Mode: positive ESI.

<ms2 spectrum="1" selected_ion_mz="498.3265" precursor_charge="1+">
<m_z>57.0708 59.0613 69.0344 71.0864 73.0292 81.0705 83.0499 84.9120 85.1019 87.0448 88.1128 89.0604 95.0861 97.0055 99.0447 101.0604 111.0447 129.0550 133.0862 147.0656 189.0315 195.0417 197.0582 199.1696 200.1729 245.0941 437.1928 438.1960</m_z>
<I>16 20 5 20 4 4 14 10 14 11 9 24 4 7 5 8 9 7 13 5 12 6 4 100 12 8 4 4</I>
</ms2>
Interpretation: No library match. No confident formula. Low-mass fragments fit 89.0604 C4H9O2+, 88.1128 C5H14N+, 87.0448 C4H7O2+, 85.1019 C6H13+, 71.0864 C5H11+, 59.0613 C2H7N2+, 57.0708 C4H9+. Possible markers: 89.0604 (polyethylene glycol unit). RT 135 s.

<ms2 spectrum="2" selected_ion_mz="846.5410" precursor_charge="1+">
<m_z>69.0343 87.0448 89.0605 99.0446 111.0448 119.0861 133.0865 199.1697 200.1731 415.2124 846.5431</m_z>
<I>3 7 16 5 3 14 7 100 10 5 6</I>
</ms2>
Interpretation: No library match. No confident formula. Low-mass fragments fit 119.0861 C9H11+, 89.0605 C4H9O2+, 87.0448 C4H7O2+. Possible markers: 89.0605 (polyethylene glycol unit). RT 134 s.

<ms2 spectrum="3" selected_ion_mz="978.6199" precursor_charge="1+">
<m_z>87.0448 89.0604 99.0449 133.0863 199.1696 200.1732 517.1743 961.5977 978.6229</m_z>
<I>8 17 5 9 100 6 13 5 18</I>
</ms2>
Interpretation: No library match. No confident formula. Low-mass fragments fit 89.0604 C4H9O2+, 87.0448 C4H7O2+. Possible markers: 89.0604 (polyethylene glycol unit). RT 134 s.

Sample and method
Source: Homo sapiens
Acquired on: Q-Exactive
Preparation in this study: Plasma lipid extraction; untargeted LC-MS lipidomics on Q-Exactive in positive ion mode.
Material: plasma
Method: positive mode LC-MS, Q-Exactive
Clinical group: normal control
Study: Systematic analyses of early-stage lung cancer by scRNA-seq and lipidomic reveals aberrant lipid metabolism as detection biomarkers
